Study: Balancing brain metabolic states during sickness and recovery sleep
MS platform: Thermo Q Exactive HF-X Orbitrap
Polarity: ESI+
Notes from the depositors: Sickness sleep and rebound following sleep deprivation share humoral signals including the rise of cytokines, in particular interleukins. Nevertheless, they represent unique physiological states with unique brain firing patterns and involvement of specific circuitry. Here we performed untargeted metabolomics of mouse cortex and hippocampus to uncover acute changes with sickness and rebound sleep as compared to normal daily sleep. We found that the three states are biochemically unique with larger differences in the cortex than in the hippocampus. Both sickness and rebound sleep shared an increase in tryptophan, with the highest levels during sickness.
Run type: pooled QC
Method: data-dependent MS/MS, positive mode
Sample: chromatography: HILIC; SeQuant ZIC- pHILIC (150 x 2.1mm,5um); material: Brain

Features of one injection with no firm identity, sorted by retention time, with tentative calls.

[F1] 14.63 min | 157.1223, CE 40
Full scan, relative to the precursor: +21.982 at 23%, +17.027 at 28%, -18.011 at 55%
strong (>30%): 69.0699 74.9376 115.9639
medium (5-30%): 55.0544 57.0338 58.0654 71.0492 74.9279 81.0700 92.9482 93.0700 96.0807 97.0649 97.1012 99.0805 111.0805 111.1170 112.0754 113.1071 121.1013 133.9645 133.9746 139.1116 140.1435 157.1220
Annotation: Mass differences fit H2O to 139.1116, 2 H2O to 121.1013, CH2O2 to 111.1170, C2H4O2 to 97.1012. Likely formula C9H16O2 ([M+H]+, ion C9H17O2+). Some main peaks are unassigned, so the spectrum may be mixed.

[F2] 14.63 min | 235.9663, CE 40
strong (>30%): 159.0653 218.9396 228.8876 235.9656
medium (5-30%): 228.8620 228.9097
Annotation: Reads as inorganic or metal-containing ion. The spectrum may be mixed.

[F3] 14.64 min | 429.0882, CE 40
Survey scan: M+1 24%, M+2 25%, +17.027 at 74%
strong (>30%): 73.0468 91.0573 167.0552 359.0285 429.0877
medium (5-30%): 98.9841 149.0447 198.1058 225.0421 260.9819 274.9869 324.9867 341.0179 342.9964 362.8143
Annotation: Reads as siloxane background ion.

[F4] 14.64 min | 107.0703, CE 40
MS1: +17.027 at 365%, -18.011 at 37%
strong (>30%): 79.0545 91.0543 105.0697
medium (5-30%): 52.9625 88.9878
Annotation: Best ion formula, uncertain: C4H11O3+. This scan alone may not settle the call. Some main peaks are unassigned, so the spectrum may be mixed.

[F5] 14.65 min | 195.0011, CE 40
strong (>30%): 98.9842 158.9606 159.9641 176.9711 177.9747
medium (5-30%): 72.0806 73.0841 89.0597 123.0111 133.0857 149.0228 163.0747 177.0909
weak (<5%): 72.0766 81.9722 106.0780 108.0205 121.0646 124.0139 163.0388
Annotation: Mass differences fit NH3 to 177.9747, H2O + NH3 to 159.9641. Composition CH10NO6P2+; not identified further. The selected precursor is its M+1 isotope peak. The spectrum may be mixed.

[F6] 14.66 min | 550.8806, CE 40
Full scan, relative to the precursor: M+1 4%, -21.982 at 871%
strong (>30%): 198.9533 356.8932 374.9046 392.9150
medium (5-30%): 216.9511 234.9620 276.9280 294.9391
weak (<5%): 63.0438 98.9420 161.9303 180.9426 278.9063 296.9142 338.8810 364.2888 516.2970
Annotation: Reads as inorganic or metal-containing ion.

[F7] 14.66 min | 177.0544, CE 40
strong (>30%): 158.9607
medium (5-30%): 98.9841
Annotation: Reads as calcium adduct ion (CaC4H13N2O3+). The spectrum may be mixed.

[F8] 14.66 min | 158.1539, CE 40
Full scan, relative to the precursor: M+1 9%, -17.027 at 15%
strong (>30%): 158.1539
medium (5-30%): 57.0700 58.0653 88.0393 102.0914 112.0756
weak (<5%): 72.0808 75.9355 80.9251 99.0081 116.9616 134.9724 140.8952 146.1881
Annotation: Mass differences fit C4H8 to 102.0914. Composition C9H20NO+; not identified further. This scan alone may not settle the call.

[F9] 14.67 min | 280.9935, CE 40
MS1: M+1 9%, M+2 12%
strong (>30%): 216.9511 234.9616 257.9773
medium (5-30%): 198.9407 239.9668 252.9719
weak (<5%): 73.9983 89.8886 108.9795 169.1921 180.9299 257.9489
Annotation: Reads as inorganic or metal-containing ion.

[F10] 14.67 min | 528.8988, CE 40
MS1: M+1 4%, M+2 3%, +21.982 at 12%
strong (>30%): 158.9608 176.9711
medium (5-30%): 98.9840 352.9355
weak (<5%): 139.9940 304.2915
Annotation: Reads as inorganic or metal-containing ion.

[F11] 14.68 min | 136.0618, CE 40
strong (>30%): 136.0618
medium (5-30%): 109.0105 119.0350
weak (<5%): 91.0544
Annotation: Mass differences fit NH3 to 119.0350. Composition C5H6N5+; not identified further. The spectrum may be mixed.

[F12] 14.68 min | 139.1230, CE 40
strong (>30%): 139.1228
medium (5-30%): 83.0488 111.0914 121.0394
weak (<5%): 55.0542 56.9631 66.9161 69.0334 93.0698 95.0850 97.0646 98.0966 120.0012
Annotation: Mass differences fit C2H4 to 111.0914. Best ion formula, uncertain: C8H15N2+. The spectrum may be mixed.

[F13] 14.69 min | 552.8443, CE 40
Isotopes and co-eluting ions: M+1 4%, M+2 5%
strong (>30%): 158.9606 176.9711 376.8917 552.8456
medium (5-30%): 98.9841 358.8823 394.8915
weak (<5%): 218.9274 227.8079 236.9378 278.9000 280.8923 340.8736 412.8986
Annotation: Reads as inorganic or metal-containing ion.

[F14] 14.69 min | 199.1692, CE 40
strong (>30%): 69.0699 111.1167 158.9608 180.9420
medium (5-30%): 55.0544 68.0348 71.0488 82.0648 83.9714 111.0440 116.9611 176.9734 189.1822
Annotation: Composition C12H23O2+; not identified further. The spectrum may be mixed.

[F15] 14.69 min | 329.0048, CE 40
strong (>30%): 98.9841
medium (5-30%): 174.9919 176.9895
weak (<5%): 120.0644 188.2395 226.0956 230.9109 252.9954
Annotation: Best ion formula, uncertain: C9H19Cl3O4P+. Likely class: Organic phosphoric acids and derivatives. The selected precursor is its M+2 isotope peak.

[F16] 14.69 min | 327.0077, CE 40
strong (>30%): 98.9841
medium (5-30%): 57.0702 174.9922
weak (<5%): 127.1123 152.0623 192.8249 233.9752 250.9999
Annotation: Best ion formula, uncertain: C9H19Cl3O4P+. Likely class: Organic phosphoric acids and derivatives.
Chance of each structure for C9H18Cl3O4P [M+H]+: Tris(1-chloro-2-propyl)phosphate, CC(CCl)OP(=O)(OC(C)CCl)OC(C)CCl, p=0.30 | Tris(2-chloropropyl) phosphate, CC(Cl)COP(=O)(OCC(C)Cl)OCC(C)Cl, p=0.04 | something else, p=0.66
